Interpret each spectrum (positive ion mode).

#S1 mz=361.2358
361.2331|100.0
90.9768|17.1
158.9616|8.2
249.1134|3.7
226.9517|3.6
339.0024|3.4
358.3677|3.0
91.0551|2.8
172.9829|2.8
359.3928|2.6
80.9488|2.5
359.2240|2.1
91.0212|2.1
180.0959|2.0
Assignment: Best ion formula, uncertain: C20H34NaO4+. A better scan would help confirm this. RT 6.4 min.

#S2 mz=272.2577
254.2482|100.0 C16H32NO+ (loss of H2O)
256.2646|39.0
272.2578|34.4 C16H34NO2+ (precursor)
255.2553|29.5
100.0764|25.3 C5H10NO+
88.0764|16.1 C4H10NO+
102.0914|10.6 C5H12NO+
223.0493|9.2
86.0636|8.7
212.2416|8.7
174.0875|7.4
85.0991|7.1
113.9653|7.1
228.2364|7.1
Assignment: Ion C16H34NO2+, likely [M+H]+ of C16H33NO2; structure open. RT 4.5 min.

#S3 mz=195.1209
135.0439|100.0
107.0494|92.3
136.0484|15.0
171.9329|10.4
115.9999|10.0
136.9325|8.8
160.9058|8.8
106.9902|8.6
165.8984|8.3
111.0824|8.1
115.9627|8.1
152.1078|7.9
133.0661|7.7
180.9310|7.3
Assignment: Ion formula C11H16NO2+; adduct and structure open. The selected precursor is its M+1 isotope peak. RT 1.2 min.

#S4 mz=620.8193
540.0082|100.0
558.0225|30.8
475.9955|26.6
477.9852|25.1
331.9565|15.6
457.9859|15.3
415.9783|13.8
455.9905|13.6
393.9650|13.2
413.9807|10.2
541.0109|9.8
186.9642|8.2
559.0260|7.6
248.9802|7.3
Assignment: Reads as inorganic or metal-containing ion. RT 5.9 min.

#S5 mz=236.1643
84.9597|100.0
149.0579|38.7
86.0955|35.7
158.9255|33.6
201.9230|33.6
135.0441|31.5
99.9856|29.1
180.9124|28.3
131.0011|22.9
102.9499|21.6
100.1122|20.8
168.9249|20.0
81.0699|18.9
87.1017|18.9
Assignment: Best ion formula, uncertain: C14H22NO2+. Some main peaks are unassigned, so the spectrum may be mixed. RT 2.3 min.

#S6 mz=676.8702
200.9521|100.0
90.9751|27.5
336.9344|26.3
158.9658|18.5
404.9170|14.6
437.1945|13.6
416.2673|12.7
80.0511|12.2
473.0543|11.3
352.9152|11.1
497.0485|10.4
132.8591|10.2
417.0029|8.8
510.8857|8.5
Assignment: Reads as inorganic or metal-containing ion. RT 6.3 min.

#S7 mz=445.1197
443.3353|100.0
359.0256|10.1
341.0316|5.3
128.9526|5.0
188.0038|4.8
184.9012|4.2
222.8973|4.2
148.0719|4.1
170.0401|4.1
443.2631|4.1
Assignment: Best ion formula, uncertain: C23H20F3N2O2S+. This ion alone may not settle the call. Some main peaks are unassigned, so the spectrum may be mixed. RT 6.8 min.

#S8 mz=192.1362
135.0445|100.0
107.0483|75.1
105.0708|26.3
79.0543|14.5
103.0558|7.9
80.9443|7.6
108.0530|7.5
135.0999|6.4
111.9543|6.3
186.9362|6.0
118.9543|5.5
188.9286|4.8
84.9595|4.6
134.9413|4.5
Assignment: Formula: undetermined. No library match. RT 2.3 min.

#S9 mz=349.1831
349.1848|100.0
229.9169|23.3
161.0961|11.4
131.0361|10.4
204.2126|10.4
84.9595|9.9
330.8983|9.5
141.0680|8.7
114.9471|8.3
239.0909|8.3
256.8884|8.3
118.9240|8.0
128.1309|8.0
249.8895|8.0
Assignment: Best ion formula, uncertain: C18H23F2N4O+. A better scan would help confirm this. RT 2.4 min.

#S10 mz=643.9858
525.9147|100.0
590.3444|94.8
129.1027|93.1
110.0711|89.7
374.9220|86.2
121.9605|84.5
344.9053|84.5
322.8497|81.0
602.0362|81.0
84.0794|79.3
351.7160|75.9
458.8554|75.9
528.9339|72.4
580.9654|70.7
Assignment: Reads as inorganic or metal-containing ion. RT 3.5 min.

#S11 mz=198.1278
91.0548|100.0 C7H7+
176.9835|22.5
158.9648|15.6
102.0160|12.0
140.9514|12.0
105.0314|11.0
83.0482|10.8
125.0057|10.5
135.0118|9.8
169.1006|9.8 C13H13+ (loss of CH3N)
109.0605|9.6
114.0191|7.9
189.0229|7.9
170.0581|7.7
Assignment: Best ion formula, uncertain: C14H16N+. RT 2.6 min.

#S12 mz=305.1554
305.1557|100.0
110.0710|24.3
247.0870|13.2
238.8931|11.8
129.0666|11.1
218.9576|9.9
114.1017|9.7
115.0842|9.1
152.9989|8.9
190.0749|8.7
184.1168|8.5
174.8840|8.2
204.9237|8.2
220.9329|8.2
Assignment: Small ions: 114.1017 C5H12N3+, 110.0710 C5H8N3+. Often a marker: 110.0710 (histidine immonium); isomers are possible. Formula: undetermined. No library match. RT 2.4 min.

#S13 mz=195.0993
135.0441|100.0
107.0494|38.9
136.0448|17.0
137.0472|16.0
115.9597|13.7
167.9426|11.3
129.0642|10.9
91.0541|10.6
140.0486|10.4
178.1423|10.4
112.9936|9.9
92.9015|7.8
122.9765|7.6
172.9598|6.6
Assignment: Formula: undetermined. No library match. RT 4.4 min.

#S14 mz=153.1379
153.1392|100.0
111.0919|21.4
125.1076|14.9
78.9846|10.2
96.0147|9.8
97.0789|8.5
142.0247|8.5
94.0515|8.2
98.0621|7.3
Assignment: Best ion formula, uncertain: C9H17N2+. RT 2.3 min.

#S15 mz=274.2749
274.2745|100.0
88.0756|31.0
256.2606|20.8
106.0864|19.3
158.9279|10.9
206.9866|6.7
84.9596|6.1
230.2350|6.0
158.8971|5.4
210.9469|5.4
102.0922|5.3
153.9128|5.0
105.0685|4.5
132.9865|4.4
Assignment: Ion C16H36NO2+, likely [M+H]+ of C16H35NO2; structure open. RT 4.3 min.

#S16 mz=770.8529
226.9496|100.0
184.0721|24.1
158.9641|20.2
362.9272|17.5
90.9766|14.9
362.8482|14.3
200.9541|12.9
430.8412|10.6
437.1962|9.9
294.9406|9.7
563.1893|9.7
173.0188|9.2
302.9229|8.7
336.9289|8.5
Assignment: Likely salt cluster ion: C11H7O18F6Na10+. A better scan would help confirm this. RT 6.7 min.

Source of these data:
MS platform: maXis
Sample metadata: method: polar C18 reverse phase, positive ESI, maXis Q-ToF; run type: blank
Project: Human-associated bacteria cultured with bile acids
